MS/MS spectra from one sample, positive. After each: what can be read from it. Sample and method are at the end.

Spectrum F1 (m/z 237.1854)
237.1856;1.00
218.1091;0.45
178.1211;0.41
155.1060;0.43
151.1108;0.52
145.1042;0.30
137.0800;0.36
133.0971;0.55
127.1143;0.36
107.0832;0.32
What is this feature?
Composition C15H25O2+; not identified further. Some main peaks are unassigned, so the spectrum may be mixed. Elutes at 5.2 min.

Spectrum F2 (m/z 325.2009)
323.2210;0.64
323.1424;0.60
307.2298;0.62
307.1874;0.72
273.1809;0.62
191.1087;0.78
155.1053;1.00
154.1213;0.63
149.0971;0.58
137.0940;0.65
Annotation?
Best ion formula, uncertain: C18H29O5+. Some main peaks are unassigned, so the spectrum may be mixed. Elutes at 5.0 min.

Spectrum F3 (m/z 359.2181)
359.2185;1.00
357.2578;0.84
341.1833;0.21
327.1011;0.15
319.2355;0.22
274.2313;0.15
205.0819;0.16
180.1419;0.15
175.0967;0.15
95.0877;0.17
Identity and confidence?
Unassigned. Elutes at 5.1 min.

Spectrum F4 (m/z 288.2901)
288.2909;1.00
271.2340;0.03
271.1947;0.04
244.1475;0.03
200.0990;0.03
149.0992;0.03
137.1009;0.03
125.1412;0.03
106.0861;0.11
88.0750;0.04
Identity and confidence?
Composition C17H38NO2+; not identified further. Elutes at 5.1 min.

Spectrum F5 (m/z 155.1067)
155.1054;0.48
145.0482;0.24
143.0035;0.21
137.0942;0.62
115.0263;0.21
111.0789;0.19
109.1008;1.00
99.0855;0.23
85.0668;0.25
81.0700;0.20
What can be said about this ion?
Composition C9H15O2+; not identified further. Elutes at 4.5 min.

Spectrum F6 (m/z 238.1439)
238.1442;1.00 precursor
227.1160;0.02
222.1728;0.02
179.1242;0.07
178.1231;0.36 C11H16NO+ (C2H4O2 lost)
176.9702;0.02
153.0903;0.03 C9H13O2+ (C4H7NO lost)
151.1031;0.02
149.0792;0.02
95.0858;0.04 C7H11+
Best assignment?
C13H20NO3+; most likely C13H19NO3 as [M+H]+. No structure assigned. Elutes at 4.8 min.

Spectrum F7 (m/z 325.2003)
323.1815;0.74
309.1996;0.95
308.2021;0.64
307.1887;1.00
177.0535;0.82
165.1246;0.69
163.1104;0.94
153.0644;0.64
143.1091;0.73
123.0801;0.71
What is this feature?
Best ion formula, uncertain: C18H29O5+. This scan alone may not settle the call. Some main peaks are unassigned, so the spectrum may be mixed. Elutes at 4.9 min.

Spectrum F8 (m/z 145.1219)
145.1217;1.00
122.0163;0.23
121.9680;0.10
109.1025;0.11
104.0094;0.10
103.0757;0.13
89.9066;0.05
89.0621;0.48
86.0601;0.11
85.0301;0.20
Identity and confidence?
Best ion formula, uncertain: C8H17O2+. This scan alone may not settle the call. Elutes at 5.0 min.

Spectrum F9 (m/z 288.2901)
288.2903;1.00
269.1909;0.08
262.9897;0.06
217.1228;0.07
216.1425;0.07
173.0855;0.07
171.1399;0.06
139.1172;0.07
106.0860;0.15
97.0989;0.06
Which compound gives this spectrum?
Composition C17H38NO2+; not identified further. Elutes at 5.1 min.

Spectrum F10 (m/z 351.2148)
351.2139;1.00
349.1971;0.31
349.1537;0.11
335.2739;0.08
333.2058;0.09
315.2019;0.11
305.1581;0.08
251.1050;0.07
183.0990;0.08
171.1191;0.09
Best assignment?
Best ion formula, uncertain: C18H32NaO5+. This ion alone may not settle the call. Elutes at 4.8 min.

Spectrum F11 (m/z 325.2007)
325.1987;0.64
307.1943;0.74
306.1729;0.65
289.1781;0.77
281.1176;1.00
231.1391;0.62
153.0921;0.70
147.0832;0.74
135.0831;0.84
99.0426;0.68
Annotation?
Best ion formula, uncertain: C18H29O5+. Some main peaks are unassigned, so the spectrum may be mixed. Elutes at 4.6 min.

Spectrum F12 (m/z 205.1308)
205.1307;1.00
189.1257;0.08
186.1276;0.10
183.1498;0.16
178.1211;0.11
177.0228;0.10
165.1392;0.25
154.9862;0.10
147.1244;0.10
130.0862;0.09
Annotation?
Small ions: 165.1392 C10H17N2+, 147.1244 C5H15N4O+. Elutes at 4.7 min.

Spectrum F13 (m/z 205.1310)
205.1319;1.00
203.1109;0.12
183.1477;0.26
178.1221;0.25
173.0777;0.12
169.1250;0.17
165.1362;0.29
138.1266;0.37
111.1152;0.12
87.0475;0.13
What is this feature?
Best ion formula, uncertain: C10H18N2NaO+. The call may need more than this one scan. Elutes at 4.7 min.

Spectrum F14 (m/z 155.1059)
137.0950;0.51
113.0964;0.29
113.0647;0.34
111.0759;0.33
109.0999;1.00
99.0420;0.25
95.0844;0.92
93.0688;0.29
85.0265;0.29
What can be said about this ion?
Composition C9H15O2+; not identified further. This scan alone may not settle the call. Elutes at 4.6 min.

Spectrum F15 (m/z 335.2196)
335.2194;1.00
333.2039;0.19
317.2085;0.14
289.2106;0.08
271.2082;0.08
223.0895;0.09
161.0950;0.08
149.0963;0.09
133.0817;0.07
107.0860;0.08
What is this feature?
Best ion formula, uncertain: C18H32NaO4+. This ion alone may not settle the call. Elutes at 5.0 min.

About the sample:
Organism: Homo sapiens
Acquired on: maXis
Material: house floor surface swab
Data set: Amazon urbanization skin and environmental samples
Tags: Amazon, skin, environment, urbanization
MassIVE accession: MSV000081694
